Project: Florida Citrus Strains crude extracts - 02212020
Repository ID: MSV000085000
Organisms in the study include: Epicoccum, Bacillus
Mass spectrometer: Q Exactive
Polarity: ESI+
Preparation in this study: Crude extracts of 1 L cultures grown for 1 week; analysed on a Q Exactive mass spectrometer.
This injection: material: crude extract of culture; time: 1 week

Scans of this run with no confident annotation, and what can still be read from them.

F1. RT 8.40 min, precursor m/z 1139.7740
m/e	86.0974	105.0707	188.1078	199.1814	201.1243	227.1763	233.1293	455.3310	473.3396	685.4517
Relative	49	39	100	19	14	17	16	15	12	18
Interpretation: Small ions: 105.0707 C8H9+, 86.0974 C5H12N+. No confident formula. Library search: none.

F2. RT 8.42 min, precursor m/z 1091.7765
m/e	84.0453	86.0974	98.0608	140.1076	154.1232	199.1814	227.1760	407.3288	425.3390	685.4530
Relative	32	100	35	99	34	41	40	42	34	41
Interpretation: Small ions: 154.1232 C9H16NO+, 140.1076 C8H14NO+, 98.0608 C5H8NO+, 86.0974 C5H12N+, 84.0453 C4H6NO+. No confident formula. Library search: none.

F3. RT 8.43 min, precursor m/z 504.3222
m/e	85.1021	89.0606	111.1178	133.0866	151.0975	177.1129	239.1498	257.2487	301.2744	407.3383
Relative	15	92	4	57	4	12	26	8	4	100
annotation	C6H13+	C4H9O2+	-	C6H13O3+	C6H15O4+	C8H17O4+	C10H23O6+	C16H33O2+	-	C22H47O6+ (loss of H3NO3S)
Interpretation: [M+NH4]+ of C22H46O9S; a weak lead is C12-alkyl-5-ethoxy-sulfate, CCCCCCCCCCCCOCCOCCOCCOCCOCCOS(=O)(=O)O or something close to it. Likely class: Organic sulfuric acids and derivatives. (p = 0.58).
Candidates for C22H46O9S [M+NH4]+, with the chance of each: 0.58 C12-alkyl-5-ethoxy-sulfate, CCCCCCCCCCCCOCCOCCOCCOCCOCCOS(=O)(=O)O | 0.42 something else

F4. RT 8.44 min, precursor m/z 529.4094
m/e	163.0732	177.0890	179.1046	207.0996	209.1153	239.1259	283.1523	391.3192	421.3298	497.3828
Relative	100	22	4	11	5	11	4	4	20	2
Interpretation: No confident formula. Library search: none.

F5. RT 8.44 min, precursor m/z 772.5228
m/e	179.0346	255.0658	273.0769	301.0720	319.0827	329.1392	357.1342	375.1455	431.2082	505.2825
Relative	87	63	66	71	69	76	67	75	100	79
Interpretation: No confident formula. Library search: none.

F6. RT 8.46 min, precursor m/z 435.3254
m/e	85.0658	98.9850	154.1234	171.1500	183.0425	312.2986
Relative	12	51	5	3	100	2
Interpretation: Small ions: 85.0658 C5H9O+. Formula candidates: C23H48O5P+ (score 0.42, explains 82%). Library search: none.

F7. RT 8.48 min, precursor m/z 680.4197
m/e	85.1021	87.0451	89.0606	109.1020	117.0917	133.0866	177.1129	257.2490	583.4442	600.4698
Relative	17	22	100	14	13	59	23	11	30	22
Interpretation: Small ions: 133.0866 C6H13O3+, 117.0917 C6H13O2+, 109.1020 C8H13+, 89.0606 C4H9O2+, 87.0451 C4H7O2+, 85.1021 C6H13+. No confident formula. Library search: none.

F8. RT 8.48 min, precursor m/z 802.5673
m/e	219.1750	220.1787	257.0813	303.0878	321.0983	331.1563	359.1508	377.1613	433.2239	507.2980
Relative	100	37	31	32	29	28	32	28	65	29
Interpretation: No confident formula. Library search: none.
